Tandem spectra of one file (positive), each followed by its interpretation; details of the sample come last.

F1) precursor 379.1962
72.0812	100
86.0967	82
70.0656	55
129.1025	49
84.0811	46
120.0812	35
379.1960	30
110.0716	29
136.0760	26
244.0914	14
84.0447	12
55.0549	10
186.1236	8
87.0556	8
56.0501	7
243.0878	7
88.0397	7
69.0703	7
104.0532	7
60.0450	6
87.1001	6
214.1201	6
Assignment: Tentatively Val-Asn-Phe, CC(C)C(N)C(=O)NC(CC(N)=O)C(=O)NC(Cc1ccccc1)C(=O)O or a related isomer (C18H26N4O5, [M+H]+). (p = 0.62). Retention 2.5 min.
Possible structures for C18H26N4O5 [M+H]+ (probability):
  0.62 Val-Asn-Phe, CC(C)C(N)C(=O)NC(CC(N)=O)C(=O)NC(Cc1ccccc1)C(=O)O
  0.38 none of these
Assigned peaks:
  m/z 379.1960 precursor
  m/z 186.1236 C8H16N3O2+
  m/z 136.0760 C8H10NO+
  m/z 129.1025 C6H13N2O+
  m/z 120.0812 C8H10N+
  m/z 110.0716 C5H8N3+
  m/z 88.0397 C3H6NO2+
  m/z 87.0556 C3H7N2O+
  m/z 86.0967 C5H12N+
  m/z 84.0811 C5H10N+
  m/z 84.0447 C4H6NO+
  m/z 72.0812 C4H10N+
  m/z 70.0656 C4H8N+
  m/z 69.0703 C5H9+
  m/z 60.0450 C2H6NO+
  m/z 56.0501 C3H6N+
  m/z 55.0549 C4H7+

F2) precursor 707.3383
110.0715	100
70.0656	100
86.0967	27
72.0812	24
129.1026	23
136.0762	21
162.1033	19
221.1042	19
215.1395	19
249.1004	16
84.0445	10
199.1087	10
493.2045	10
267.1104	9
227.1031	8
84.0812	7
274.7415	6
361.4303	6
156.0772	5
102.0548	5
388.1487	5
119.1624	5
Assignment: Ion C31H47N8O11+, likely [M+H]+ of C31H46N8O11; structure open. A better scan would help confirm this. (p = 0.81). Retention 2.4 min.
Possible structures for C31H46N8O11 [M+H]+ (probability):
  0.14 CC(C)C(NC(=O)C1CCCN1C(=O)C(Cc1cnc[nH]1)NC(=O)C(CCC(=O)O)NC(=O)C(CCC(=O)O)NC(=O)C1CCCN1)C(=O)O (in silico)
  0.86 none of these
Assigned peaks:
  m/z 493.2045 C21H29N6O8+
  m/z 227.1031 C10H15N2O4+
  m/z 221.1042 C10H13N4O2+
  m/z 215.1395 C10H19N2O3+
  m/z 199.1087 C9H15N2O3+
  m/z 162.1033 C9H12N3+
  m/z 156.0772 C6H10N3O2+
  m/z 136.0762 C8H10NO+
  m/z 129.1026 C6H13N2O+
  m/z 110.0715 C5H8N3+
  m/z 102.0548 C4H8NO2+
  m/z 86.0967 C5H12N+
  m/z 84.0812 C5H10N+
  m/z 84.0445 C4H6NO+
  m/z 72.0812 C4H10N+
  m/z 70.0656 C4H8N+

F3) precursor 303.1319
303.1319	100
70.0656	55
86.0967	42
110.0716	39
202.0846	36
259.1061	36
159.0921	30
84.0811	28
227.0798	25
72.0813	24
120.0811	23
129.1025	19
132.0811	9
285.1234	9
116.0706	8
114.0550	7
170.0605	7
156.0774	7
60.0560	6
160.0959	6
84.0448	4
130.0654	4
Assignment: Ion C14H20N2NaO4+, likely [M+Na]+ of C14H20N2O4; structure open. (p = 0.80). Retention 2.5 min.
Possible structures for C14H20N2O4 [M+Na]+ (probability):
  0.17 COC(=O)C(Cc1ccccc1)NC(=O)C(N)C(C)O (in silico)
  0.83 none of these
Assigned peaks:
  m/z 303.1319 precursor
  m/z 259.1061 C12H16N2NaO3+ loss of C2H4O
  m/z 227.0798 C11H12N2NaO2+ loss of C3H8O2
  m/z 202.0846 C10H13NNaO2+
  m/z 170.0605 C11H8NO+
  m/z 159.0921 C10H11N2+
  m/z 132.0811 C9H10N+
  m/z 130.0654 C9H8N+
  m/z 129.1025 C6H13N2O+
  m/z 120.0811 C8H10N+
  m/z 116.0706 C5H10NO2+
  m/z 114.0550 C5H8NO2+
  m/z 86.0967 C5H12N+
  m/z 84.0811 C5H10N+
  m/z 84.0448 C4H6NO+
  m/z 72.0813 C4H10N+
  m/z 70.0656 C4H8N+

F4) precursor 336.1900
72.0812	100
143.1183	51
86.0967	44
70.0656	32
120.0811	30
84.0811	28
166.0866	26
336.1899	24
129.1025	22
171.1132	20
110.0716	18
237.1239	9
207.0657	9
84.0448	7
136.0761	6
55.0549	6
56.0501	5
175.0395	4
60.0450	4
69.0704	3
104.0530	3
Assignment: Tentatively Ala-Val-Phe, CC(N)C(=O)NC(C(=O)NC(Cc1ccccc1)C(=O)O)C(C)C or a related isomer (C17H25N3O4, [M+H]+). Likely class: Polypeptides. (p = 0.53). Retention 2.5 min.
Possible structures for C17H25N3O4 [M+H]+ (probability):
  0.25 Ala-Val-Phe, CC(N)C(=O)NC(C(=O)NC(Cc1ccccc1)C(=O)O)C(C)C
  0.07 Val-Ala-Phe, CC(NC(=O)C(N)C(C)C)C(=O)NC(Cc1ccccc1)C(=O)O
  0.68 none of these
Assigned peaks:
  m/z 336.1899 precursor
  m/z 237.1239 C12H17N2O3+ loss of C5H9NO
  m/z 207.0657 C11H11O4+
  m/z 171.1132 C8H15N2O2+
  m/z 166.0866 C9H12NO2+
  m/z 143.1183 C7H15N2O+
  m/z 136.0761 C8H10NO+
  m/z 129.1025 C6H13N2O+
  m/z 120.0811 C8H10N+
  m/z 110.0716 C5H8N3+
  m/z 86.0967 C5H12N+
  m/z 84.0811 C5H10N+
  m/z 84.0448 C4H6NO+
  m/z 72.0812 C4H10N+
  m/z 70.0656 C4H8N+
  m/z 56.0501 C3H6N+
  m/z 55.0549 C4H7+

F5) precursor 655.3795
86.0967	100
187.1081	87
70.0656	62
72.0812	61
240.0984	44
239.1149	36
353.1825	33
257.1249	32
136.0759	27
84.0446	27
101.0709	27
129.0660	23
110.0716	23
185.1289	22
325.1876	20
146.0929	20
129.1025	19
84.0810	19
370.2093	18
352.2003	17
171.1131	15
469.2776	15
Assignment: Tentative composition C29H51N8O9+. (p = 0.69). Retention 2.5 min.
Assigned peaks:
  m/z 469.2776 C21H37N6O6+
  m/z 257.1249 C10H17N4O4+
  m/z 240.0984 C10H14N3O4+
  m/z 239.1149 C10H15N4O3+
  m/z 187.1081 C8H15N2O3+
  m/z 185.1289 C9H17N2O2+
  m/z 171.1131 C8H15N2O2+
  m/z 146.0929 C5H12N3O2+
  m/z 136.0759 C8H10NO+
  m/z 129.1025 C6H13N2O+
  m/z 129.0660 C5H9N2O2+
  m/z 110.0716 C5H8N3+
  m/z 101.0709 C4H9N2O+
  m/z 86.0967 C5H12N+
  m/z 84.0810 C5H10N+
  m/z 84.0446 C4H6NO+
  m/z 72.0812 C4H10N+
  m/z 70.0656 C4H8N+

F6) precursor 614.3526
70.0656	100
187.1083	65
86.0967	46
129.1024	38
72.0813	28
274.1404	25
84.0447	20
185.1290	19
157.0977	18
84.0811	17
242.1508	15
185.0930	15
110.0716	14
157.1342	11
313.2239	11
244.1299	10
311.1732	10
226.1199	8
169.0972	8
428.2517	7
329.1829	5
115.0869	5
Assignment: Ion C27H48N7O9+, likely [M+H]+ of C27H47N7O9; structure open. Likely class: Polypeptides. (p = 0.86). Retention 2.4 min.
Possible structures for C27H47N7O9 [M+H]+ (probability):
  0.11 CC(C)CC(N)C(=O)NC(C)C(=O)NCC(=O)NC(C(=O)NC(CO)C(=O)N1CCCC1C(=O)NC(C)C(=O)O)C(C)C (in silico)
  0.89 none of these
Assigned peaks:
  m/z 428.2517 C19H34N5O6+
  m/z 329.1829 C14H25N4O5+
  m/z 313.2239 C15H29N4O3+
  m/z 274.1404 C11H20N3O5+
  m/z 244.1299 C10H18N3O4+
  m/z 242.1508 C11H20N3O3+
  m/z 226.1199 C10H16N3O3+
  m/z 187.1083 C8H15N2O3+
  m/z 185.1290 C9H17N2O2+
  m/z 185.0930 C8H13N2O3+
  m/z 169.0972 C8H13N2O2+
  m/z 157.1342 C8H17N2O+
  m/z 157.0977 C7H13N2O2+
  m/z 129.1024 C6H13N2O+
  m/z 115.0869 C5H11N2O+
  m/z 110.0716 C5H8N3+
  m/z 86.0967 C5H12N+
  m/z 84.0811 C5H10N+
  m/z 84.0447 C4H6NO+
  m/z 72.0813 C4H10N+
  m/z 70.0656 C4H8N+

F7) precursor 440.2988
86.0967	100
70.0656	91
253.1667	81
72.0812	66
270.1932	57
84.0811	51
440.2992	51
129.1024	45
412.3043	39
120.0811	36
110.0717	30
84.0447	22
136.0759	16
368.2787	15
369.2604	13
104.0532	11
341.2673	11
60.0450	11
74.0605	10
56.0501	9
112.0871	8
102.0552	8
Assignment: Neutral losses: CO to 412.3043. Small ions: 136.0759 C8H10NO+, 129.1024 C6H13N2O+, 120.0811 C8H10N+, 112.0871 C5H10N3+, 110.0717 C5H8N3+, 102.0552 C4H8NO2+, 86.0967 C5H12N+, 84.0811 C5H10N+, 84.0447 C4H6NO+, 74.0605 C3H8NO+, 72.0812 C4H10N+, 70.0656 C4H8N+, 60.0450 C2H6NO+, 56.0501 C3H6N+. Retention 2.4 min.

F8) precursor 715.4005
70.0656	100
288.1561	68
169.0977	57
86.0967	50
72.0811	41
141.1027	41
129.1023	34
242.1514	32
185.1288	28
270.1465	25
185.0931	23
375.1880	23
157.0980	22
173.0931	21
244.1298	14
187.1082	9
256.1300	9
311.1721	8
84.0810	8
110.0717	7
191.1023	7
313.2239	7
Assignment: Tentative composition C31H55N8O11+. (p = 0.69). Retention 2.4 min.
Possible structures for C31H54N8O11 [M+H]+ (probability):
  0.12 CC(C)CC(N)C(=O)NC(C)C(=O)NCC(=O)NC(C(=O)NC(CO)C(=O)N1CCCC1C(=O)NC(C)C(=O)NC(C(=O)O)C(C)O)C(C)C (in silico)
  0.88 none of these
Assigned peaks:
  m/z 313.2239 C15H29N4O3+
  m/z 270.1465 C13H16N7+
  m/z 244.1298 C10H18N3O4+
  m/z 191.1023 C7H15N2O4+
  m/z 187.1082 C8H15N2O3+
  m/z 185.1288 C9H17N2O2+
  m/z 185.0931 C8H13N2O3+
  m/z 173.0931 C7H13N2O3+
  m/z 169.0977 C8H13N2O2+
  m/z 157.0980 C7H13N2O2+
  m/z 141.1027 C7H13N2O+
  m/z 129.1023 C6H13N2O+
  m/z 110.0717 C5H8N3+
  m/z 86.0967 C5H12N+
  m/z 84.0810 C5H10N+
  m/z 72.0811 C4H10N+
  m/z 70.0656 C4H8N+

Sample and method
Source: Mus musculus
Instrument: Q Exactive
Study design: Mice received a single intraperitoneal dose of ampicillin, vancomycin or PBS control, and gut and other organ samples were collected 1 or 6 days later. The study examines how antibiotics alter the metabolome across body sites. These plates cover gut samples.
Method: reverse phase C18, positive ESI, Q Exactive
Material: stomach
Extract: methanol-water (1:1)
Dataset: ABX 3D Mouse Plates 1-16
